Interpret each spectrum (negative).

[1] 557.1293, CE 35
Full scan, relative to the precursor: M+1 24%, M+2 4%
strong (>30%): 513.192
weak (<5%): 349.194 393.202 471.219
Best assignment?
Tentative composition C27H25O13-. This scan alone may not settle the call. Some main peaks are unassigned, so the spectrum may be mixed. Elutes at 3510 s.

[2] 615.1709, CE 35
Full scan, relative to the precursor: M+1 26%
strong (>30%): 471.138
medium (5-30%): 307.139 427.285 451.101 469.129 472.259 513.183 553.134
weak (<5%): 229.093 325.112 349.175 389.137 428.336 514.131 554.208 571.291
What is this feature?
The ion is C30H31O14-. This scan alone may not settle the call. Some main peaks are unassigned, so the spectrum may be mixed. Elutes at 3510 s.

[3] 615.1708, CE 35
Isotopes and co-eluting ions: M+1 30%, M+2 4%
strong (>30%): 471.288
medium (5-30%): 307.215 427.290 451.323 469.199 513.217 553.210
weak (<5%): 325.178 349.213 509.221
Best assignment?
The ion is C30H31O14-. This scan alone may not settle the call. Some main peaks are unassigned, so the spectrum may be mixed. Elutes at 3512 s.

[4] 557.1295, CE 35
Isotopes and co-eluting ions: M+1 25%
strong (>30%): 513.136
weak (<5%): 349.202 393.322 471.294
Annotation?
Tentative composition C27H25O13-. This scan alone may not settle the call. Elutes at 3512 s.

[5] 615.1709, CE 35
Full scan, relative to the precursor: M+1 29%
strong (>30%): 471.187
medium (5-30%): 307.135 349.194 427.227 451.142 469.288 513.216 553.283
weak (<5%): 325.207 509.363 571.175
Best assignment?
The ion is C30H31O14-. This scan alone may not settle the call. Some main peaks are unassigned, so the spectrum may be mixed. Elutes at 3514 s.

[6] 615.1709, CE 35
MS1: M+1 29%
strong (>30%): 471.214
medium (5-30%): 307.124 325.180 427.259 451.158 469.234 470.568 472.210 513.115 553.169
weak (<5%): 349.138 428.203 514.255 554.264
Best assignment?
The ion is C30H31O14-. This scan alone may not settle the call. Some main peaks are unassigned, so the spectrum may be mixed. Elutes at 3514 s.

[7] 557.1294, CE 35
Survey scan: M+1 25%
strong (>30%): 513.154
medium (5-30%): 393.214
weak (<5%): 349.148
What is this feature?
Tentative composition C27H25O13-. This scan alone may not settle the call. Some main peaks are unassigned, so the spectrum may be mixed. Elutes at 3514 s.

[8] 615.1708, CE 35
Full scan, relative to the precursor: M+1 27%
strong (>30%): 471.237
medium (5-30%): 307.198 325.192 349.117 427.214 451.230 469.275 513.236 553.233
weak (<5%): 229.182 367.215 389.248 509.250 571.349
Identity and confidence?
The ion is C30H31O14-. This scan alone may not settle the call. Some main peaks are unassigned, so the spectrum may be mixed. Elutes at 3516 s.

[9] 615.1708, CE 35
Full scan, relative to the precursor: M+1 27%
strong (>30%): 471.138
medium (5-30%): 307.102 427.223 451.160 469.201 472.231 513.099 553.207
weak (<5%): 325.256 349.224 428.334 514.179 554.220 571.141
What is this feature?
The ion is C30H31O14-. This scan alone may not settle the call. Some main peaks are unassigned, so the spectrum may be mixed. Elutes at 3516 s.

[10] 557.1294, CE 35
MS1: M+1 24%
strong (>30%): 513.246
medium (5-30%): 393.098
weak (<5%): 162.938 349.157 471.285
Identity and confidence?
Tentative composition C27H25O13-. This scan alone may not settle the call. Some main peaks are unassigned, so the spectrum may be mixed. Elutes at 3516 s.

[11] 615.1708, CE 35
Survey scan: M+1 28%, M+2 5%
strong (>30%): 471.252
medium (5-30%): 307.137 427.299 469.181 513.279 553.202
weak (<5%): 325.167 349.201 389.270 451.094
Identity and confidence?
The ion is C30H31O14-. This scan alone may not settle the call. Some main peaks are unassigned, so the spectrum may be mixed. Elutes at 3518 s.

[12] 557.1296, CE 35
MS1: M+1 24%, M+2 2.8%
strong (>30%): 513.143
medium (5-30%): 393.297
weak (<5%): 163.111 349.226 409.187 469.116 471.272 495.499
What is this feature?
C27H25O13-; most likely C27H26O13 as [M-H]-. No structure assigned. This scan alone may not settle the call. (p = 0.70). Elutes at 3518 s.
Fragment ions: 513.143 = C26H25O11- loss of CO2

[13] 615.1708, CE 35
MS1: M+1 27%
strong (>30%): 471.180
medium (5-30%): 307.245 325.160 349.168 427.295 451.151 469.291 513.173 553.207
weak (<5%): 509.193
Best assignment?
C30H31O14-; most likely C30H32O14 as [M-H]-. No structure assigned. This scan alone may not settle the call. (p = 0.88). Elutes at 3520 s.
Ranked candidates for C30H32O14 [M-H]-: CC(O)(CC(=O)O)CC(=O)OCC1OC(OC(=O)C=Cc2ccc(O)cc2)C(OC(=O)C=Cc2ccc(O)cc2)C(O)C1O (in silico) 0.10 | other 0.90
Fragment ions: 325.160 = C24H21O-

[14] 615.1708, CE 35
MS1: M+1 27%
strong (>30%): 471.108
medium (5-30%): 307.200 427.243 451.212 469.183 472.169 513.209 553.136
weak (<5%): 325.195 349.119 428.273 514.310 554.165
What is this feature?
C30H31O14-; most likely C30H32O14 as [M-H]-. No structure assigned. This scan alone may not settle the call. (p = 0.88). Elutes at 3520 s.
Ranked candidates for C30H32O14 [M-H]-: CC(O)(CC(=O)O)CC(=O)OCC1OC(OC(=O)C=Cc2ccc(O)cc2)C(OC(=O)C=Cc2ccc(O)cc2)C(O)C1O (in silico) 0.10 | other 0.90
Fragment ions: 471.108 = C27H19O8- loss of C3H12O6 | 553.136 = C28H25O12- loss of C2H6O2

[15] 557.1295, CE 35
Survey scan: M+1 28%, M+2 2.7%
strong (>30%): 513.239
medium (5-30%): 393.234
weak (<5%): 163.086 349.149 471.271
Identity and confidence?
Tentative composition C27H25O13-. This scan alone may not settle the call. Some main peaks are unassigned, so the spectrum may be mixed. Elutes at 3520 s.

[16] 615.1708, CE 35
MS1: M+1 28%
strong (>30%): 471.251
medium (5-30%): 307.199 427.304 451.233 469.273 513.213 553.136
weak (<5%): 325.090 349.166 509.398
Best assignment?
The ion is C30H31O14-. This scan alone may not settle the call. Some main peaks are unassigned, so the spectrum may be mixed. Elutes at 3522 s.

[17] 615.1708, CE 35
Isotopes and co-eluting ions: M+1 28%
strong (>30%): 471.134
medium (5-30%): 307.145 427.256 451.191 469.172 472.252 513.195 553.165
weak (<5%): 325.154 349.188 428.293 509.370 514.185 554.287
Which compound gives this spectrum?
The ion is C30H31O14-. This scan alone may not settle the call. Elutes at 3522 s.

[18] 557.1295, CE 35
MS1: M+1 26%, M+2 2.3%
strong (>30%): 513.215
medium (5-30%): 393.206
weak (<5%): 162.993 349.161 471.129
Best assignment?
Tentative composition C27H25O13-. This scan alone may not settle the call. Some main peaks are unassigned, so the spectrum may be mixed. Elutes at 3522 s.

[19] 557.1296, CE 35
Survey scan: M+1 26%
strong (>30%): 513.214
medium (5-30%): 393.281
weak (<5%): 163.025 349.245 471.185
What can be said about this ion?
Tentative composition C27H25O13-. This scan alone may not settle the call. Some main peaks are unassigned, so the spectrum may be mixed. Elutes at 3524 s.

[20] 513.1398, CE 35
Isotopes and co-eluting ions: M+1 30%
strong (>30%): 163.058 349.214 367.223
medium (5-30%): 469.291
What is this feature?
The ion is C26H25O11-. This scan alone may not settle the call. Some main peaks are unassigned, so the spectrum may be mixed. Elutes at 3539 s.

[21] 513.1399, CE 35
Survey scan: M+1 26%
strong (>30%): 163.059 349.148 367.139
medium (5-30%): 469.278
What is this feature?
The ion is C26H25O11-. This scan alone may not settle the call. Some main peaks are unassigned, so the spectrum may be mixed. Elutes at 3541 s.

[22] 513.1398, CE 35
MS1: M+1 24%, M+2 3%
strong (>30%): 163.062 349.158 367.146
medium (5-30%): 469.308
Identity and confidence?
The ion is C26H25O11-. This scan alone may not settle the call. Some main peaks are unassigned, so the spectrum may be mixed. Elutes at 3543 s.

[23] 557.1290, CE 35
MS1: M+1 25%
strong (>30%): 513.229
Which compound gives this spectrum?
Tentative composition C27H25O13-. This scan alone may not settle the call. Some main peaks are unassigned, so the spectrum may be mixed. Elutes at 3545 s.

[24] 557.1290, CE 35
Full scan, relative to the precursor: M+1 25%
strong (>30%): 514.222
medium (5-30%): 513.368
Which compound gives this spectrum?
Tentative composition C27H25O13-. This scan alone may not settle the call. Some main peaks are unassigned, so the spectrum may be mixed. Elutes at 3545 s.

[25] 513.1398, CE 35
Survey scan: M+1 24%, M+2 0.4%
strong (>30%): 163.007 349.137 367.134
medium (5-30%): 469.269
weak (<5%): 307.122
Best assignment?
The ion is C26H25O11-. This scan alone may not settle the call. Some main peaks are unassigned, so the spectrum may be mixed. Elutes at 3545 s.

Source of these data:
Listed for the study as a whole: Petroselinum crispum, blank sample
Acquired on: LTQ-FT (Thermo Fisher Scientific)
Sample: cultivar: Paramount; organism: Petroselinum crispum; tissue: shoot; treatment: cultivation shelf grown
Data set: LC-MS analysis of parsley
